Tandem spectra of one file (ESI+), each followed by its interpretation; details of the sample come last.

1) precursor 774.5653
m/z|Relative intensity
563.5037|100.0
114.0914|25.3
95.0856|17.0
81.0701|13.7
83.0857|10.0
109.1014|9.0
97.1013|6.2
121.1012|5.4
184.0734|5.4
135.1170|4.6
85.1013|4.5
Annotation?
[M+H]+ of C42H80NO9P; a weak lead is CCCCCCCCC=CCCCCCCCC(=O)OC(COC(=O)CCCCCCCCCCCC)COP(=O)(O)OCCNC(=O)CCCCC or something close to it. (p = 0.53). RT 19.4 min.

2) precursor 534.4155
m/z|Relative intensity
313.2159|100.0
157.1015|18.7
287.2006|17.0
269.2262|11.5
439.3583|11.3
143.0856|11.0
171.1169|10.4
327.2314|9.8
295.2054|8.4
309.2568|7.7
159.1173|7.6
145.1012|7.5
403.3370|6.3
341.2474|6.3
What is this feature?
Ion formula C32H56NO5+; adduct and structure open. This ion alone may not settle the call. Much of the strong signal is not assigned to this ion. RT 19.4 min.

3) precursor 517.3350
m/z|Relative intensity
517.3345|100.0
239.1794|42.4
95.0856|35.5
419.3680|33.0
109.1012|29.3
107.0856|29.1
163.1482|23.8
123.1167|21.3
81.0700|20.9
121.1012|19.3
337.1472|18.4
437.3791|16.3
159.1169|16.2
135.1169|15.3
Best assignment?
Ranked ion formulas (unconfirmed): C31H49O4S+ 0.47. Precursor loses SO3 to 437.3791. Small ions: 163.1482 C12H19+, 123.1167 C9H15+, 109.1012 C8H13+, 107.0856 C8H11+, 95.0856 C7H11+. RT 19.4 min.

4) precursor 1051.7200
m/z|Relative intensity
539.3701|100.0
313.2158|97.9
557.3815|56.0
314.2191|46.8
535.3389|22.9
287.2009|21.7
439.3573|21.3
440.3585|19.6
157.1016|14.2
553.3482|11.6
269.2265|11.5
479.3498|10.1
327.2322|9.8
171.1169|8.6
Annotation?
Small ions: 171.1169 C13H15+, 157.1016 C12H13+. RT 19.4 min.

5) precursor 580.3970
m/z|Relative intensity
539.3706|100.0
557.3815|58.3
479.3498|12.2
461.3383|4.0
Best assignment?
Tentative composition C34H55NNaO5+. This ion alone may not settle the call. (p = 0.86). RT 19.4 min.

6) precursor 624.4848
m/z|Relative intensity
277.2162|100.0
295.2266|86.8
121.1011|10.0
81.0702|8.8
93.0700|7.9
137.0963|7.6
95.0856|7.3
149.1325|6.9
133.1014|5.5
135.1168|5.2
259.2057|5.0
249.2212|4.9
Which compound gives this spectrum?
Tentative composition C36H66NO7+. (p = 0.63). RT 19.6 min.

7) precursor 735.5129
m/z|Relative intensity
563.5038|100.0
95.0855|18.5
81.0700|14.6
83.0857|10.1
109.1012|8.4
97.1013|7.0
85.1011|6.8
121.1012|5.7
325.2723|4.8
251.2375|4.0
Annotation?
Small ions: 109.1012 C8H13+, 97.1013 C7H13+, 95.0855 C7H11+, 83.0857 C6H11+, 81.0700 C6H9+. RT 19.7 min.

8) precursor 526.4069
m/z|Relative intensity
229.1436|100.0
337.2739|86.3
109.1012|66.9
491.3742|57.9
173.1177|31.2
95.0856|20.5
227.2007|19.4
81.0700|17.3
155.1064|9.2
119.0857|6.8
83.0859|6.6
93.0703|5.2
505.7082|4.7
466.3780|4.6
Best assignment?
Small ions: 173.1177 C9H17O3+, 155.1064 C9H15O2+, 109.1012 C8H13+, 95.0856 C7H11+, 81.0700 C6H9+. RT 19.7 min.

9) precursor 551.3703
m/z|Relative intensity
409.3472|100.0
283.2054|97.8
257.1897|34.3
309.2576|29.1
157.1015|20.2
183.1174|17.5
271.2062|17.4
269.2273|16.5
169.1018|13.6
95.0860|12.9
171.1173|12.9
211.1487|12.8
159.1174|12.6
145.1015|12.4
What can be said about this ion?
Ranked ion formulas (unconfirmed): C30H51N2O7+ 0.32. Small ions: 171.1173 C13H15+, 169.1018 C13H13+, 159.1174 C12H15+, 157.1015 C12H13+, 95.0860 C7H11+. RT 19.7 min.

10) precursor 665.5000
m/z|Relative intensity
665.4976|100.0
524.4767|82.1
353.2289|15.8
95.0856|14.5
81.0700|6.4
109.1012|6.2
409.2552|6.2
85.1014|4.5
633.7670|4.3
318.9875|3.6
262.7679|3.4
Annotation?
Small ions: 109.1012 C8H13+, 95.0856 C7H11+, 85.1014 C6H13+, 81.0700 C6H9+. RT 19.8 min.

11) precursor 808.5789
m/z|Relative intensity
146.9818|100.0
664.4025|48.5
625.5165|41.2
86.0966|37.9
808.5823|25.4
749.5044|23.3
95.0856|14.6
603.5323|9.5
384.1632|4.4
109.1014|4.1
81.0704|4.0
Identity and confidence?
Tentative composition C44H84NNaO8P+. Likely class: Glycerophospholipids. (p = 0.77). RT 19.8 min.

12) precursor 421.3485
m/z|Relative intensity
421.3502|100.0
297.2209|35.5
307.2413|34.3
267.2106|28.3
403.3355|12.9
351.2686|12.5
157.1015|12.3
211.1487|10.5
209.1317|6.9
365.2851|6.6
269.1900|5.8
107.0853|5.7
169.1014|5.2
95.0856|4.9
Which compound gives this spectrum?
Precursor loses C4H8 to 365.2851. Small ions: 169.1014 C13H13+, 157.1015 C12H13+, 107.0853 C8H11+, 95.0856 C7H11+. RT 19.8 min.

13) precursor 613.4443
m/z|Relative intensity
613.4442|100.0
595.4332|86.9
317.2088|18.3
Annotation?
Tentative composition C36H62NaO6+. (p = 0.88). RT 19.8 min.

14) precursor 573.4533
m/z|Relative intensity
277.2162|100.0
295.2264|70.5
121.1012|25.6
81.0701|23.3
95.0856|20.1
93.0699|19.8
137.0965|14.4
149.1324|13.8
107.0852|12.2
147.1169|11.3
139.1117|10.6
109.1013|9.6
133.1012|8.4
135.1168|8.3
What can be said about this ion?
Assigned ions: 295.2264 C18H31O3+, 277.2162 C18H29O2+. Tentative composition C36H61O5+. RT 19.9 min.

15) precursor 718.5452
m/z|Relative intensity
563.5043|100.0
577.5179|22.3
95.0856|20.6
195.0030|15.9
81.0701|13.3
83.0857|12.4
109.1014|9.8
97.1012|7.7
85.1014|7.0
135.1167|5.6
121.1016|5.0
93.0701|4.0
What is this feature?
Ranked ion formulas (unconfirmed): C39H76NO10+ 0.24. Small ions: 109.1014 C8H13+, 97.1012 C7H13+, 95.0856 C7H11+, 83.0857 C6H11+, 81.0701 C6H9+. RT 19.9 min.

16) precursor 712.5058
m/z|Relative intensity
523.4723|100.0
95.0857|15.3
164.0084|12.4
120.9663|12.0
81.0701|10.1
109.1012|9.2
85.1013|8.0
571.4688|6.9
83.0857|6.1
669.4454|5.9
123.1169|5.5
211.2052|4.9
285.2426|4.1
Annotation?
Small ions: 109.1012 C8H13+, 95.0857 C7H11+, 85.1013 C6H13+, 83.0857 C6H11+, 81.0701 C6H9+. RT 19.9 min.

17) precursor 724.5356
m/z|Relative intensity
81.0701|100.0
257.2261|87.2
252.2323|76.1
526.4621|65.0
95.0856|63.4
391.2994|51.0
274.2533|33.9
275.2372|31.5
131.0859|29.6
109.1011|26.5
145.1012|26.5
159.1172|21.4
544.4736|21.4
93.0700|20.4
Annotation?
Fragment formulas: 257.2261 C19H29+, 252.2323 C16H30NO+, 81.0701 C6H9+. Likely the lipid HexCer 35:4;O3 (C41H73NO9, [M+H]+). (p = 0.80). RT 19.9 min.

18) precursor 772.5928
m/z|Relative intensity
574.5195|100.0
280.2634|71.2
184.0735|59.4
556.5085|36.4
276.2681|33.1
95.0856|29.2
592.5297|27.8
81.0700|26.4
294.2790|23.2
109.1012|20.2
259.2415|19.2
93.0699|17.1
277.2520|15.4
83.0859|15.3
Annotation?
Precursor loses C6H12O6 to 592.5297. Small ions: 109.1012 C8H13+, 95.0856 C7H11+, 93.0699 C7H9+, 83.0859 C6H11+, 81.0700 C6H9+. RT 19.9 min.

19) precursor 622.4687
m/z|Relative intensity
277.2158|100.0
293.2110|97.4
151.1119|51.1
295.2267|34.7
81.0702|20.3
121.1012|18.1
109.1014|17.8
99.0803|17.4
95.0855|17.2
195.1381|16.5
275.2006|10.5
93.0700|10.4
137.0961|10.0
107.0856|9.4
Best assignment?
Likely formula C36H60O7 ([M+NH4]+, ion C36H64NO7+). (p = 0.85). RT 20.0 min.

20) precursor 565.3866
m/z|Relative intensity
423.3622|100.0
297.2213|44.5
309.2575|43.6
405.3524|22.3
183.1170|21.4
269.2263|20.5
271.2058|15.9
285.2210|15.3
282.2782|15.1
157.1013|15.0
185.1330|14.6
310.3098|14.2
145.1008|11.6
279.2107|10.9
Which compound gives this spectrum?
Ranked ion formulas (unconfirmed): C31H53N2O7+ 0.17. Small ions: 157.1013 C12H13+, 145.1008 C11H13+. RT 20.1 min.

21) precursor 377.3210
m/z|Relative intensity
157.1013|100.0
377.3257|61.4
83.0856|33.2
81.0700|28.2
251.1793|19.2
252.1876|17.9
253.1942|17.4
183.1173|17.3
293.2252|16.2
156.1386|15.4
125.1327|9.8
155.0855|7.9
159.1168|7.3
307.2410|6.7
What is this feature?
Small ions: 157.1013 C12H13+, 156.1386 C9H18NO+, 125.1327 C9H17+, 83.0856 C6H11+, 81.0700 C6H9+. RT 20.1 min.

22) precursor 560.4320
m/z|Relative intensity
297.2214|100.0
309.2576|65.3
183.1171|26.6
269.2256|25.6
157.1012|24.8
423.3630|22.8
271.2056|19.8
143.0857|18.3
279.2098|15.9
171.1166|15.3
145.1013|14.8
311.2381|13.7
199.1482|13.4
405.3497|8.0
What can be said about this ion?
Ranked ion formulas (unconfirmed): C34H58NO5+ 0.86. Small ions: 171.1166 C13H15+, 157.1012 C12H13+, 145.1013 C11H13+, 143.0857 C11H11+. RT 20.1 min.

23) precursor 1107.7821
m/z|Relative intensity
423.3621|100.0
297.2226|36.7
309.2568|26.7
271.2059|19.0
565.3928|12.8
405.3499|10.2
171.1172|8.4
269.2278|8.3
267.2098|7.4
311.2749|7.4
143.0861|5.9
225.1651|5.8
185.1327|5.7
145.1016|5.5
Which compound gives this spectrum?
Small ions: 171.1172 C13H15+, 145.1016 C11H13+, 143.0861 C11H11+. RT 20.1 min.

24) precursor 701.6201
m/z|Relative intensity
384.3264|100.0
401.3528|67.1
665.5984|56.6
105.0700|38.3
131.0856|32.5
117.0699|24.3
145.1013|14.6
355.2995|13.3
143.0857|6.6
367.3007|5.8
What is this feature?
Peaks explained: 401.3528 C26H45N2O+, 384.3264 C26H42NO+. [M+H]+ of C44H80N2O4; a weak lead is CCCCCCC(O)CCCCCCCCCCC(=O)NCc1cccc(CNC(=O)CCCCCCCCCCC(O)CCCCCC)c1 or something close to it. Likely class: Fatty Acyls. (p = 0.53). RT 20.1 min.
Chance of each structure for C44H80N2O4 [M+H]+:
- CCCCCCC(O)CCCCCCCCCCC(=O)NCc1cccc(CNC(=O)CCCCCCCCCCC(O)CCCCCC)c1 (0.53)
- none of these (0.47)

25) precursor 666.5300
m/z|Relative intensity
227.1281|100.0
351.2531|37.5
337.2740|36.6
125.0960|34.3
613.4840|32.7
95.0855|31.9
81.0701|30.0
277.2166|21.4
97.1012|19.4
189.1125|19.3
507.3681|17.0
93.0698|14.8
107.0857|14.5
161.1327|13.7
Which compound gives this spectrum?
Ranked ion formulas (unconfirmed): C39H72NO7+ 0.84. Small ions: 125.0960 C8H13O+, 97.1012 C7H13+, 95.0855 C7H11+, 93.0698 C7H9+, 81.0701 C6H9+. RT 20.1 min.

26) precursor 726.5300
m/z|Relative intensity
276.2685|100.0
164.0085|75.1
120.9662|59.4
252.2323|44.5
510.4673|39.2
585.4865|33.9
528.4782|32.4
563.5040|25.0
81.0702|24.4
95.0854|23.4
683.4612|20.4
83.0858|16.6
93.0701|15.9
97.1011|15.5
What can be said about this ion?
Small ions: 97.1011 C7H13+, 95.0854 C7H11+, 93.0701 C7H9+, 83.0858 C6H11+, 81.0702 C6H9+. RT 20.1 min.

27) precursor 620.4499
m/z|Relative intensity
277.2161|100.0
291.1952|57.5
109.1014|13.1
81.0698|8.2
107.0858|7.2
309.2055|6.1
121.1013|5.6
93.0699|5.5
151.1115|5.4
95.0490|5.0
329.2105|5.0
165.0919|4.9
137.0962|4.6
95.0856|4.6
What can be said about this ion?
Ranked ion formulas (unconfirmed): C34H63NNaO7+ 0.16. Small ions: 121.1013 C9H13+, 109.1014 C8H13+, 107.0858 C8H11+, 93.0699 C7H9+, 81.0698 C6H9+. RT 20.3 min.

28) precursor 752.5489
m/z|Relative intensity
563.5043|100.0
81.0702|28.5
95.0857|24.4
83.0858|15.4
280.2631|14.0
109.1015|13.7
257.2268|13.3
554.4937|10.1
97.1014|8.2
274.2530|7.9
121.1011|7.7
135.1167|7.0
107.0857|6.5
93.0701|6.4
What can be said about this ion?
Ranked ion formulas (unconfirmed): C46H74NO7+ 0.17. Small ions: 109.1015 C8H13+, 97.1014 C7H13+, 95.0857 C7H11+, 83.0858 C6H11+, 81.0702 C6H9+. RT 20.4 min.

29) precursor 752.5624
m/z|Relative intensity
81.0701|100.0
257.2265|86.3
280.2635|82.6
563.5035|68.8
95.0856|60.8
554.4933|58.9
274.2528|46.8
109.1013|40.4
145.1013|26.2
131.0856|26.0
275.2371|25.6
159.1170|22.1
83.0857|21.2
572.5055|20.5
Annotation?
Ranked ion formulas (unconfirmed): C50H74NO4+ 0.51; C43H79NO7P+ 0.09. Small ions: 145.1013 C11H13+, 131.0856 C10H11+, 109.1013 C8H13+, 95.0856 C7H11+, 81.0701 C6H9+. RT 20.4 min.

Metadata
Organism: Fusarium culmorum
MS platform: Q-Exactive
Preparation in this study: Extracts from PDA agar plates; untargeted LC-MS/MS on a Q-Exactive.
Treatment: monoculture
Medium: PDA agar
Study: Fusarium - Serratia Interaction
Accession: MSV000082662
